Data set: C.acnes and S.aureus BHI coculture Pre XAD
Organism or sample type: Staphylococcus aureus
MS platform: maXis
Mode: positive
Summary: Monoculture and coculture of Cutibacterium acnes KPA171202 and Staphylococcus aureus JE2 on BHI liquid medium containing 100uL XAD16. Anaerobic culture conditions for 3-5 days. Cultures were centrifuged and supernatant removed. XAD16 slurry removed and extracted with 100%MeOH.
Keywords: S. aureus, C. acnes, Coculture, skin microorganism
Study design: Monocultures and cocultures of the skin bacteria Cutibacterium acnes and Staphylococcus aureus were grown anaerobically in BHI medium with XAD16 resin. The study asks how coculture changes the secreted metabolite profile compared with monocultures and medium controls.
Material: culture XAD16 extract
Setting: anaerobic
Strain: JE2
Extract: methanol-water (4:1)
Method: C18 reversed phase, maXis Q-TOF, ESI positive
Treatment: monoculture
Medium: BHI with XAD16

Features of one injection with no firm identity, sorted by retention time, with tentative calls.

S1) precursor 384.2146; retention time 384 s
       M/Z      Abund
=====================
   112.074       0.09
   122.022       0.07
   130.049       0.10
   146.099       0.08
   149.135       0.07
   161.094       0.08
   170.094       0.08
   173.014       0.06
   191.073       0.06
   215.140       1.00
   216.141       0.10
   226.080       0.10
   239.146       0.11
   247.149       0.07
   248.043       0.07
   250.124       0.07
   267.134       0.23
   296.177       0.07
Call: Ion formula probably C18H30N3O6+. A better scan would help confirm this.
Fragment ions: m/z 130.049 C5H8NO3+; m/z 215.140 C10H19N2O3+ (loss of C8H11NO3); m/z 250.124 C17H16NO+ (loss of CH14N2O5); m/z 267.134 C13H19N2O4+ (loss of C5H11NO2)

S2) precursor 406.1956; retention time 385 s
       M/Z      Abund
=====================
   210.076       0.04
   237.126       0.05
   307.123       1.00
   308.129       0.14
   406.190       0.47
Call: Ion formula probably C18H29N3NaO6+. Another ion of the same compound would help confirm this.

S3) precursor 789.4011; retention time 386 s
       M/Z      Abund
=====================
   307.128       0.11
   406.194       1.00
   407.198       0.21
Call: Ion formula probably C36H58N6NaO12+.

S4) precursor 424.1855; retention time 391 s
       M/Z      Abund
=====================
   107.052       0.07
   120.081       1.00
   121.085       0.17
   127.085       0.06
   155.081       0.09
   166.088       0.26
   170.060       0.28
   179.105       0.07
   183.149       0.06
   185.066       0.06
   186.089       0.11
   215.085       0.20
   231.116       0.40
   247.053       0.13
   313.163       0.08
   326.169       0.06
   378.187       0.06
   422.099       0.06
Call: Ion formula probably C23H26N3O5+.
Fragment ions: m/z 120.081 C8H10N+; m/z 155.081 C7H11N2O2+; m/z 170.060 C11H8NO+; m/z 183.149 C10H19N2O+; m/z 215.085 C17H11+; m/z 231.116 C18H15+ (loss of C5H11N3O5)

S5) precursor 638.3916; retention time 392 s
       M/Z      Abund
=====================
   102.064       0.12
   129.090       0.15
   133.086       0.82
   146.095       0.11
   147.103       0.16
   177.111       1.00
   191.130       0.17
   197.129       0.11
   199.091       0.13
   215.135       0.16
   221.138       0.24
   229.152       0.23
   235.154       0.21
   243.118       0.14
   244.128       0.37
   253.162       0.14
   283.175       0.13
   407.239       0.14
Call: Small ions: 133.086 C6H13O3+. Possible markers: 133.086 (polyethylene glycol unit).

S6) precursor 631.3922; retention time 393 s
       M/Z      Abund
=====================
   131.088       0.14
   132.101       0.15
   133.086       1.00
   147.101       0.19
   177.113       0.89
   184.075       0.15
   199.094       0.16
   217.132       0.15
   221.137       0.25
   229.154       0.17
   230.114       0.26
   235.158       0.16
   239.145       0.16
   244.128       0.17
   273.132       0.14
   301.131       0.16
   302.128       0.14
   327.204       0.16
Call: Small ions: 133.086 C6H13O3+. Possible markers: 133.086 (polyethylene glycol unit).

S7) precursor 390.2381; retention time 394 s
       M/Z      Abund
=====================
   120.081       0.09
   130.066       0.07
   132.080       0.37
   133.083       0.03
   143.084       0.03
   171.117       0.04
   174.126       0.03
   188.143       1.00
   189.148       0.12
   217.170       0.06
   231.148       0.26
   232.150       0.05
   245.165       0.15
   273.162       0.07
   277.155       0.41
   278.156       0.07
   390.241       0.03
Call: Ion formula probably C21H32N3O4+.
Fragment ions: m/z 120.081 C8H10N+; m/z 130.066 C9H8N+; m/z 132.080 C9H10N+; m/z 171.117 C13H15+; m/z 188.143 C13H18N+; m/z 217.170 C14H21N2+ (loss of C7H11NO4); m/z 231.148 C14H19N2O+ (loss of C7H13NO3); m/z 245.165 C15H21N2O+ (loss of C6H11NO3); m/z 277.155 C15H21N2O3+ (loss of C6H11NO); m/z 390.241 C21H32N3O4+ precursor

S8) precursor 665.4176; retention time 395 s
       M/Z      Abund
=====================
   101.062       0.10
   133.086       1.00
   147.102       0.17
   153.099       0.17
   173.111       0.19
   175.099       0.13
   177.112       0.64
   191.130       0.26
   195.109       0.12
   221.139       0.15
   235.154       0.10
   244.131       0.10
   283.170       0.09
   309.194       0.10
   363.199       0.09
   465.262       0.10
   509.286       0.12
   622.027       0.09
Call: Unknown.

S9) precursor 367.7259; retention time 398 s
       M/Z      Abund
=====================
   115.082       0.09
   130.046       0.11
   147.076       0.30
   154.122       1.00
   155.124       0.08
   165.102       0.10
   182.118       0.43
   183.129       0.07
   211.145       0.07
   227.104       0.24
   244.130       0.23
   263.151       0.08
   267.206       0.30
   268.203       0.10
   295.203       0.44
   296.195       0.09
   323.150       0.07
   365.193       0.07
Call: Small ions: 147.076 C5H11N2O3+.

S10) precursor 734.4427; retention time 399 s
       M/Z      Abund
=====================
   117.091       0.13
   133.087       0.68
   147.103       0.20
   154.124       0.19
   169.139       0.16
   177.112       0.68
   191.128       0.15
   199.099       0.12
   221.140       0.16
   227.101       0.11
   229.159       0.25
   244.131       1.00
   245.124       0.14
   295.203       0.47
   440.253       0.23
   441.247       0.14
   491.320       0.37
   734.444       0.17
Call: C36H60N7O9+; most likely C36H59N7O9 as [M+H]+. No structure assigned. A better scan would help confirm this.
Fragment ions: m/z 117.091 C6H13O2+; m/z 191.128 C9H19O4+; m/z 229.159 C16H21O+; m/z 244.131 C11H14N7+; m/z 245.124 C9H17N4O4+; m/z 295.203 C16H27N2O3+; m/z 734.444 C36H60N7O9+ precursor

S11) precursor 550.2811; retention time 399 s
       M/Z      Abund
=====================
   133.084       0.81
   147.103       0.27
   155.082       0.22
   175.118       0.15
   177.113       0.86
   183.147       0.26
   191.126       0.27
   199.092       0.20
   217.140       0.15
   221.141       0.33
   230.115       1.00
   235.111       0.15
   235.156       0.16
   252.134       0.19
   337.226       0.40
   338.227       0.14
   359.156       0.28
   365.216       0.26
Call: No confident match or formula.

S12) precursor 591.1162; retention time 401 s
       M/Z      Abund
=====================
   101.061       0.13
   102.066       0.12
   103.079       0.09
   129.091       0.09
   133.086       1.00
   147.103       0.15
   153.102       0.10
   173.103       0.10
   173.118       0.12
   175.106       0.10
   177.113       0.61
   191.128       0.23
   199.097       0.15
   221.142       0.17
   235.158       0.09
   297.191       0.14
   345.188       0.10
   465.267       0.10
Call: Small ions: 173.118 C9H17O3+, 173.103 C6H13N4O2+, 153.102 C8H13N2O+, 129.091 C7H13O2+.

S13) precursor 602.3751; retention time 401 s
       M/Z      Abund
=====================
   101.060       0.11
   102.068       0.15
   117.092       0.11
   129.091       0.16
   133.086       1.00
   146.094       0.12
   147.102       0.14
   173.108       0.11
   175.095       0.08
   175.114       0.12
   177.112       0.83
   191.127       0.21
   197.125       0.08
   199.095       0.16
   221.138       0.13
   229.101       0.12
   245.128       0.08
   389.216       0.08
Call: Likely C#CCOCCOCCOCCOCCOCCOCCOCCOCCOCCOCCOCCOCCO (C27H52O13, [M+NH4]+).
Candidates for C27H52O13 [M+NH4]+, with the chance of each: C#CCOCCOCCOCCOCCOCCOCCOCCOCCOCCOCCOCCOCCO: 0.71; not listed: 0.29
Fragment ions: m/z 101.060 C5H9O2+ (*OCCOCC#C); m/z 117.092 C6H13O2+; m/z 129.091 C7H13O2+ (*CCOCCOCC#C); m/z 133.086 C6H13O3+ (*CCOCCOCCO); m/z 147.102 C7H15O3+; m/z 177.112 C8H17O4+ (*CCOCCOCCOCCO); m/z 191.127 C9H19O4+; m/z 221.138 C10H21O5+ (*CCOCCOCCOCCOCCO); m/z 229.101 C18H13+

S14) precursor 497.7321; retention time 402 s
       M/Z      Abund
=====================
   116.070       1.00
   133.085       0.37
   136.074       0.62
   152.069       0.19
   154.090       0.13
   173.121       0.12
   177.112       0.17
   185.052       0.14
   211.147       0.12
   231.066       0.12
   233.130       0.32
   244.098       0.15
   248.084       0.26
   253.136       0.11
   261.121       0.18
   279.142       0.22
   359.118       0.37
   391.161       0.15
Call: Small ions: 116.070 C5H10NO2+.

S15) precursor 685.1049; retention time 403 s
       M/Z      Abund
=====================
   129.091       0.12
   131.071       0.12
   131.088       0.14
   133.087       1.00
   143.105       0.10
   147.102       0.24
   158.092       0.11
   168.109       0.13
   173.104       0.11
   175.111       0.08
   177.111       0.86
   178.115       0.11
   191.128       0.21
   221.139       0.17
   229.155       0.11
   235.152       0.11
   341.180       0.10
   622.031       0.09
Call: Small ions: 158.092 C6H12N3O2+, 133.087 C6H13O3+, 131.071 C6H11O3+, 129.091 C7H13O2+. Possible markers: 133.087 (polyethylene glycol unit).

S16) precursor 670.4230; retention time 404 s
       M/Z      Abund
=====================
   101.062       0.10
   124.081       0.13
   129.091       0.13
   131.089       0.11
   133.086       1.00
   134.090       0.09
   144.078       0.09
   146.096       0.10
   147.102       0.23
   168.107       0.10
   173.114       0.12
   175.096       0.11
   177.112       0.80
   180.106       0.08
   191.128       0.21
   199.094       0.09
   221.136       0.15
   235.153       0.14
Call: Small ions: 146.096 C10H12N+, 133.086 C6H13O3+. Possible markers: 133.086 (polyethylene glycol unit).

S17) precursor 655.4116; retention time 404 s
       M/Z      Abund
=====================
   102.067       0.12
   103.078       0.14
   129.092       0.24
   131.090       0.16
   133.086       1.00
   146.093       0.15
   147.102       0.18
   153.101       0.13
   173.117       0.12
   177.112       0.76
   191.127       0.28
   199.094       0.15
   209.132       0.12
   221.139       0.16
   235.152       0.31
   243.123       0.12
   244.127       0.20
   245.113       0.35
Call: Small ions: 147.102 C7H15O3+, 129.092 C7H13O2+.

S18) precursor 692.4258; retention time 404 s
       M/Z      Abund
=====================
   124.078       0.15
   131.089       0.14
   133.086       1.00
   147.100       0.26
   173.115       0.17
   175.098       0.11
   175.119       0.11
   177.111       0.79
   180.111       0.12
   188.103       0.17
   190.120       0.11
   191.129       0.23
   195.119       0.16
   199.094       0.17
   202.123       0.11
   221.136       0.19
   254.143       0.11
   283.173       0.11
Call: Not annotated.

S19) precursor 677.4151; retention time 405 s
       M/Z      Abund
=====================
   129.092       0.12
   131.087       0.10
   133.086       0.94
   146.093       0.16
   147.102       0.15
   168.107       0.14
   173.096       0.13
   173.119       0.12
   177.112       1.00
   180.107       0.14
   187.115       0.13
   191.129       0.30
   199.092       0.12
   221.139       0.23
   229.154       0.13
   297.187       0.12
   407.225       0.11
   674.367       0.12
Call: Small ions: 147.102 C7H15O3+, 133.086 C6H13O3+, 129.092 C7H13O2+. Possible markers: 133.086 (polyethylene glycol unit).

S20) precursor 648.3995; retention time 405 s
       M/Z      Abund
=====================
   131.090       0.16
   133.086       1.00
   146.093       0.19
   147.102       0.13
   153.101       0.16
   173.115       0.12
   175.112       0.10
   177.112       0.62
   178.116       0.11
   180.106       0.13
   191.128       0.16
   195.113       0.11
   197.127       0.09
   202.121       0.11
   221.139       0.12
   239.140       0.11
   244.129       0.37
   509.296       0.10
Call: Small ions: 147.102 C7H15O3+.

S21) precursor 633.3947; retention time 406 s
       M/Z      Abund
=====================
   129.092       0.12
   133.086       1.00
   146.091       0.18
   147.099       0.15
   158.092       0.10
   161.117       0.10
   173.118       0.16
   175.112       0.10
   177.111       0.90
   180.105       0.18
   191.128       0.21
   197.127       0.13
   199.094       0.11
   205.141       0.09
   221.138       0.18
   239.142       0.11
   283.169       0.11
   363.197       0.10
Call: Small ions: 158.092 C6H12N3O2+, 133.086 C6H13O3+. Possible markers: 133.086 (polyethylene glycol unit).

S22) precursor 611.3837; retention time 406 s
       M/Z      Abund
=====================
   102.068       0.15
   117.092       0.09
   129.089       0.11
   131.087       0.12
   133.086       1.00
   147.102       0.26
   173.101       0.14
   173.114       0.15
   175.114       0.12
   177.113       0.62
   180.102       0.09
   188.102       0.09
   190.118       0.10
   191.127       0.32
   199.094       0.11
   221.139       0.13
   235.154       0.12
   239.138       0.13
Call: Tentatively CCCCCCCCC=CCCCCCCCCOCCOCCOCCOCCOCCOC(=O)CS(=O)(=O)O or a related isomer (C30H58O10S, [M+H]+). A better scan would help confirm this.
Candidates for C30H58O10S [M+H]+, with the chance of each: CCCCCCCCC=CCCCCCCCCOCCOCCOCCOCCOCCOC(=O)CS(=O)(=O)O: 0.66; not listed: 0.34
Fragment ions: m/z 117.092 C6H13O2+; m/z 133.086 C6H13O3+; m/z 147.102 C7H15O3+; m/z 177.113 C8H17O4+; m/z 221.139 C10H21O5+; m/z 235.154 C11H23O5+

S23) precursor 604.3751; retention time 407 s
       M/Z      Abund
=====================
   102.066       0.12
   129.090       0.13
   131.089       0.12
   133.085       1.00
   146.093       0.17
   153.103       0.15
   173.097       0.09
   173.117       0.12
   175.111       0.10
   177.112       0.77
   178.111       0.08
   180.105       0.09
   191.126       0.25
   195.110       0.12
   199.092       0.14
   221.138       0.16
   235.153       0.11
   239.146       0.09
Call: Small ions: 153.103 C8H13N2O+, 102.066 C3H8N3O+.

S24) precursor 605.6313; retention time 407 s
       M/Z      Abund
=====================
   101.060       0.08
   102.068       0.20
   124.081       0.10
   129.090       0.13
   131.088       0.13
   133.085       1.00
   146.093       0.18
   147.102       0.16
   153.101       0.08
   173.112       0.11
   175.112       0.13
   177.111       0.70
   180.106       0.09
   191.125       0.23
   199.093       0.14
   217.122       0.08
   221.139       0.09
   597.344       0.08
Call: Small ions: 147.102 C7H15O3+, 101.060 C5H9O2+.

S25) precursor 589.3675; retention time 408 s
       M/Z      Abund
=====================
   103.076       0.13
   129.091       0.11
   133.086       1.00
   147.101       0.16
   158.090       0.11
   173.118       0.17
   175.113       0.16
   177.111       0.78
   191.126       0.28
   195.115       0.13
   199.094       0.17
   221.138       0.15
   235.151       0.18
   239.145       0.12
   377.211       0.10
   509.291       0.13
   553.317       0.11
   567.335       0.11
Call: [M+NH4]+ of C24H49N3O12; best candidate, uncertain: [N-]=[N+]=NCCOCCOCCOCCOCCOCCOCCOCCOCCOCCOCCOCCO. A better scan would help confirm this.
Candidates for C24H49N3O12 [M+NH4]+, with the chance of each: [N-]=[N+]=NCCOCCOCCOCCOCCOCCOCCOCCOCCOCCOCCOCCO: 0.65; not listed: 0.35
Fragment ions: m/z 129.091 C7H13O2+; m/z 133.086 C6H13O3+; m/z 147.101 C7H15O3+; m/z 173.118 C9H17O3+; m/z 221.138 C10H21O5+
